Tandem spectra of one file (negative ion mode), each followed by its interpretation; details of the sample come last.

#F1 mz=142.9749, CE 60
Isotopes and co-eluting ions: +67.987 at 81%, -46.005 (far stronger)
very strong (over 70%) at m/z 78.9592 [O3P- (CH2O2 + H2O lost)].
strong (30 to 70%) at m/z 96.9697 [H2O4P- (CH2O2 lost)].
medium (10 to 30%) at m/z 71.0140	98.9393.
weak (up to 10%) at m/z 73.8858	75.0086	87.0446	103.8782	114.9518.
Call: Tentative composition CH4O6P-. Confidence 0.87. tR 14.5 min.

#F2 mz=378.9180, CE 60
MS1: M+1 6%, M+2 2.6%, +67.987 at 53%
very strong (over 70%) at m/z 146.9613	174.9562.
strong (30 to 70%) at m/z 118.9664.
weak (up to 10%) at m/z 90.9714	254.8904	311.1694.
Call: Reads as inorganic or metal-containing ion. Confidence 0.80. tR 9.2 min.

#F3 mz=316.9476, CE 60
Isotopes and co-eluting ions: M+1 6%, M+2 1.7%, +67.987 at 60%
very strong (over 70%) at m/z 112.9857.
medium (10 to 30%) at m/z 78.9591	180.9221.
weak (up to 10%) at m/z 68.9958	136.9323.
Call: Reads as inorganic or metal-containing ion. Confidence 0.80. tR 11.6 min.

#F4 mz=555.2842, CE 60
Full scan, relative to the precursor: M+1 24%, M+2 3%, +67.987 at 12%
very strong (over 70%) at m/z 80.9652 [HO3S-]	555.2842 [C25H47O11S- (precursor)].
medium (10 to 30%) at m/z 79.9576	94.9808 [CH3O3S-]	225.0084 [C6H9O7S-].
weak (up to 10%) at m/z 54.8908	71.0137 [C3H3O2-]	78.9860 [CH3O2S-]	122.9755 [C2H3O4S-]	148.9908 [C4H5O4S-]	164.9857 [C4H5O5S-]	233.1697.
Call: Tentatively the lipid SQMG 16:0 (C25H48O11S, [M-H]-). Confidence 0.60. tR 11.4 min.

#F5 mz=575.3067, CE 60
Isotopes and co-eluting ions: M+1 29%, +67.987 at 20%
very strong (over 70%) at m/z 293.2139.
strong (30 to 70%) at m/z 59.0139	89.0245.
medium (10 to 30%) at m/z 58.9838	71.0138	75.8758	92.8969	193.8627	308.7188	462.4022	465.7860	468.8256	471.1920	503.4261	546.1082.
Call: Tentative composition C28H47O12-. Much of the strong signal is not assigned to this ion. tR 9.3 min.

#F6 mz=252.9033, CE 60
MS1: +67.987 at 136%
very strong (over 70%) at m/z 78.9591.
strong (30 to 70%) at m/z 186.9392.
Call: Reads as inorganic or metal-containing ion. Confidence 0.65. tR 9.7 min.

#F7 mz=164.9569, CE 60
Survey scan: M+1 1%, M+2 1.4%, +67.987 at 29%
very strong (over 70%) at m/z 78.9592 [O3P- (CH3NaO3 lost)].
strong (30 to 70%) at m/z 96.9697 [H2O4P- (CHNaO2 lost)].
Call: Tentatively dihydroxymethyl dihydrogen phosphate, O=P(O)(O)OC(O)O (CH5O6P, [M+Na-2H]-). Another ion of the same compound would help confirm this. Confidence 0.59. tR 8.5 min.

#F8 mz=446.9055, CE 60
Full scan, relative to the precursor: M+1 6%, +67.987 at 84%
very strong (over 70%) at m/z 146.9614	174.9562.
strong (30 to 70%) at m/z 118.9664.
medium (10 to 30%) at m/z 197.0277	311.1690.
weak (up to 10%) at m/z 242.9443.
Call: Reads as inorganic or metal-containing ion. Confidence 0.80. tR 10.2 min.

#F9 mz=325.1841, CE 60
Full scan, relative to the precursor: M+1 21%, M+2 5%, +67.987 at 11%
very strong (over 70%) at m/z 183.0123 [C8H7O3S-]	325.1845 [C18H29O3S- (precursor)].
strong (30 to 70%) at m/z 197.0280 [C9H9O3S-].
medium (10 to 30%) at m/z 79.9574	119.0503 [C8H7O-].
weak (up to 10%) at m/z 133.0660 [C9H9O-]	198.0358.
Call: Tentatively 4-dodecan-6-ylbenzenesulfonic acid, CCCCCCC(CCCCC)c1ccc(S(=O)(=O)O)cc1 or a related isomer (C18H30O3S, [M-H]-). Class: Benzene and substituted derivatives. Confidence 0.52. tR 11.2 min.
Candidates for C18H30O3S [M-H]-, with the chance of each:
  4-dodecan-3-ylbenzenesulfonic acid, CCCCCCCCCC(CC)c1ccc(S(=O)(=O)O)cc1 0.30
  4-dodecan-2-ylbenzenesulfonic acid, CCCCCCCCCCC(C)c1ccc(S(=O)(=O)O)cc1 0.09
  4-dodecan-6-ylbenzenesulfonic acid, CCCCCCC(CCCCC)c1ccc(S(=O)(=O)O)cc1 0.03
  4-(4,6,8-trimethylnonan-3-yl)benzenesulfonic acid, CCC(c1ccc(S(=O)(=O)O)cc1)C(C)CC(C)CC(C)C 0.03
  none of these 0.55

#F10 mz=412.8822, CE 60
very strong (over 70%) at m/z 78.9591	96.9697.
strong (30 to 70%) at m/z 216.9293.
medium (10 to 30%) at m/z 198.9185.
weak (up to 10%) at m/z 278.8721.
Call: Reads as inorganic or metal-containing ion. Confidence 0.80. tR 14.2 min.

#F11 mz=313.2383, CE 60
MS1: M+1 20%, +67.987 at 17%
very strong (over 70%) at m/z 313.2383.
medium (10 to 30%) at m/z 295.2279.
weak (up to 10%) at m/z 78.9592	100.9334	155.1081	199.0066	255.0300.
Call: Ion C18H33O4-, likely [M-H]- of C18H34O4; structure open. tR 8.9 min.

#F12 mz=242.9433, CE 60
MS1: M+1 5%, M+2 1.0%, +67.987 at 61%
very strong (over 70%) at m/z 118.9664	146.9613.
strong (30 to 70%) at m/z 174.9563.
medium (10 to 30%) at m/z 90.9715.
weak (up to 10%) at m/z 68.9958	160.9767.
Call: Reads as inorganic or metal-containing ion. Confidence 0.80. tR 9.1 min.

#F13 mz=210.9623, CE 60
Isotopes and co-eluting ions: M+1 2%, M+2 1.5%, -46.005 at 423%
very strong (over 70%) at m/z 68.9958 [CH2NaO2-].
strong (30 to 70%) at m/z 112.9857 [C2H2NaO4- (H3PO4 lost)].
medium (10 to 30%) at m/z 78.9591 [O3P-].
Call: Tentative composition C2H5NaO8P-. Another ion of the same compound would help confirm this. Confidence 0.84. tR 14.3 min.

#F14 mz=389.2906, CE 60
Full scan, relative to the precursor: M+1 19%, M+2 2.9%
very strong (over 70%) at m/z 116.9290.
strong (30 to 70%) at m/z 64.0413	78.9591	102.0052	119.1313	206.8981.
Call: Tentative composition C21H41O6-. Another ion of the same compound would help confirm this. Much of the strong signal is not assigned to this ion. tR 8.2 min.

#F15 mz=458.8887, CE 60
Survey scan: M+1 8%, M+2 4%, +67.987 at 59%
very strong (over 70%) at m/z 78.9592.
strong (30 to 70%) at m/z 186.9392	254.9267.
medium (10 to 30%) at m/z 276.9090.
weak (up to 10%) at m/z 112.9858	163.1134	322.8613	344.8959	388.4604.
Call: Reads as inorganic or metal-containing ion. Confidence 0.80. tR 11.3 min.

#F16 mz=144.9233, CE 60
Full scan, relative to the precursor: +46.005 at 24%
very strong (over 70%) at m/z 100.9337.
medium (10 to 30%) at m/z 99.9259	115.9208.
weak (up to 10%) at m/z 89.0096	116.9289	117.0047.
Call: Reads as inorganic or metal-containing ion. Confidence 0.80. tR 12.3 min.

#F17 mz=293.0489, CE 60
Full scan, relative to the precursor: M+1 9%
very strong (over 70%) at m/z 68.9958 [CF3-].
strong (30 to 70%) at m/z 112.9857 [C2F3O2-].
weak (up to 10%) at m/z 96.9601.
Call: Tentatively O=C(OCC(O)C(O)C(O)CO)C(F)(F)F (C7H11F3O6, [M+HCOO]-). A better scan would help confirm this. Confidence 0.58. tR 9.1 min.
Candidates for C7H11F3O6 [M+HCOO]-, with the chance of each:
  O=C(OCC(O)C(O)C(O)CO)C(F)(F)F 0.58
  none of these 0.42

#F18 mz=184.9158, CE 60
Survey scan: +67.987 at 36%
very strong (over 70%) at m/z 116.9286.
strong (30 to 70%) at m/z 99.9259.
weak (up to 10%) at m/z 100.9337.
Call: Reads as inorganic or metal-containing ion. Confidence 0.80. tR 9.9 min.

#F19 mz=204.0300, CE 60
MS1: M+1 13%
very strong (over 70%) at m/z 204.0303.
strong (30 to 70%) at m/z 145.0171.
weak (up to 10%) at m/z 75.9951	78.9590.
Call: Ion C10H6NO4-, likely [M-H]- of C10H7NO4; structure open. Confidence 0.88. tR 12.9 min.

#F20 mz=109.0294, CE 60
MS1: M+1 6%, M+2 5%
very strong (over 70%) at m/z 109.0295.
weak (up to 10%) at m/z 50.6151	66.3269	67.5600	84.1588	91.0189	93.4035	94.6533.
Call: The ion is C6H5O2-. A better scan would help confirm this. tR 14.4 min.

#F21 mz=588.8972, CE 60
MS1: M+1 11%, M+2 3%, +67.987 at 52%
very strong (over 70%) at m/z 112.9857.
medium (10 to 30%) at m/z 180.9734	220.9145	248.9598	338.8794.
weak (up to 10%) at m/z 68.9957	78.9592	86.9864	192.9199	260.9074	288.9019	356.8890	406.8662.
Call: Reads as inorganic or metal-containing ion. Confidence 0.80. tR 12.9 min.

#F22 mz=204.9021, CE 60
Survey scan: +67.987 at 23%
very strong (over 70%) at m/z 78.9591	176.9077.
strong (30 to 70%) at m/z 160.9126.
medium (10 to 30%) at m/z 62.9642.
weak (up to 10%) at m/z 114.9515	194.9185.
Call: Reads as inorganic or metal-containing ion. Confidence 0.80. tR 14.9 min.

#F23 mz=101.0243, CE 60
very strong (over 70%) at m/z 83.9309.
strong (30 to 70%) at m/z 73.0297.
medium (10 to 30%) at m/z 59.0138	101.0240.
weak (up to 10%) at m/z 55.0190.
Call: The ion is C4H5O3-. The spectrum may be mixed. tR 13.7 min.

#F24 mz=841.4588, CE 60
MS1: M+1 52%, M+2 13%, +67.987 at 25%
very strong (over 70%) at m/z 487.3440 [C30H47O5-].
medium (10 to 30%) at m/z 59.0139 [C2H3O2-]	101.0244 [C4H5O3-]	529.3555.
weak (up to 10%) at m/z 71.0138 [C3H3O2-]	501.3567.
Call: Tentatively CC1OC(OC2C(OC(=O)C34CCC(C)(C)CC3C3=CCC5C6(C)CC(O)C(O)C(C)(CO)C6CCC5(C)C3(C)CC4)OC(CO)C(O)C2O)C(O)C(O)C1O or a related isomer (C42H68O14, [M+HCOO]-). Class: Prenol lipids. Confidence 0.52. tR 9.0 min.

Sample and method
Sample origin: Quercus ilex
Instrument: Thermo Q Exactive Orbitrap
Preparation in this study: Freeze-dried leaf powder extracted with cold 80% ethanol, sonicated, dried and reconstituted in 50% methanol; UHPLC BEH C18 with water/methanol 0.1% formic acid gradient, Q Exactive Orbitrap, positive and negative modes.
Study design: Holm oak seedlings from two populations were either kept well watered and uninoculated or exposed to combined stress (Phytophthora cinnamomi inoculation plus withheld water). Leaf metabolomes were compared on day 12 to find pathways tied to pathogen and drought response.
Sample metadata: treatment: combined stress (P. cinnamomi inoculation plus drought); material: leaf; method: negative mode; time: day 12
Project: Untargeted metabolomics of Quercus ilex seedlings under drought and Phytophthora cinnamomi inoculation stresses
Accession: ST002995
